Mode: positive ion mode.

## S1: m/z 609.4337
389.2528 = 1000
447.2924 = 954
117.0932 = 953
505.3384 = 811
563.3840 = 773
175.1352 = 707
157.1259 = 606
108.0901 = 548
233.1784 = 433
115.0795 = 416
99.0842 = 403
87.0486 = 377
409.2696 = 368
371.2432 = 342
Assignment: Fragments with one fitting formula: 117.0932 C6H13O2+. Formula: undetermined. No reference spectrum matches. Eluted at 615 s.

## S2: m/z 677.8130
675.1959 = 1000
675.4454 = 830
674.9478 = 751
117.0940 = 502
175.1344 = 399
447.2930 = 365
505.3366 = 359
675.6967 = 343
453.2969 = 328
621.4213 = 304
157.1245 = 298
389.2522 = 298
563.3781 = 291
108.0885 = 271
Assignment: Fragments with one fitting formula: 157.1245 C9H17O2+. Formula: undetermined. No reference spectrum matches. Eluted at 631 s.

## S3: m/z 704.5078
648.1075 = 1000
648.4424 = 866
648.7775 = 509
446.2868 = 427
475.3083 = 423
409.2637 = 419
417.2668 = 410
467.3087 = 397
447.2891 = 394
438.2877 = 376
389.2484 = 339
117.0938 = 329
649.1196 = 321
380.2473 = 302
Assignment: Precursor loses C4H8 to 648.4424. Formula: undetermined. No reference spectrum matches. Eluted at 645 s.

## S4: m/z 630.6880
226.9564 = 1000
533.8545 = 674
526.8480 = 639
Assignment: Likely inorganic or metal-containing ion. This scan alone may not settle the call. Eluted at 691 s.

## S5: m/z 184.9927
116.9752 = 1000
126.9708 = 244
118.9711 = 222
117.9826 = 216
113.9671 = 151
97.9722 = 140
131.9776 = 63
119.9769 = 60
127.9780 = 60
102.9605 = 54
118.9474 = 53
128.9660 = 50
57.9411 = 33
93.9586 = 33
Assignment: Likely inorganic or metal-containing ion. Eluted at 741 s.

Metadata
Species: Mus musculus
Acquired on: impact
Study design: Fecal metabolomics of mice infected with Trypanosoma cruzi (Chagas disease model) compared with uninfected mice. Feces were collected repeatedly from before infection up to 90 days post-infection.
Health: Chagas disease (infected)
Latitude and longitude as deposited: 32.84 N, 117.26 W
Extract: 50% methanol
Method: LC-MS C18 positive ESI, maXis Impact
Time: day 10 post-infection
Treatment: Trypanosoma cruzi infection (CL+Luc)
Infection phase: post
Material: feces
Keywords: Chagas, fecal, Trypanosoma cruzi
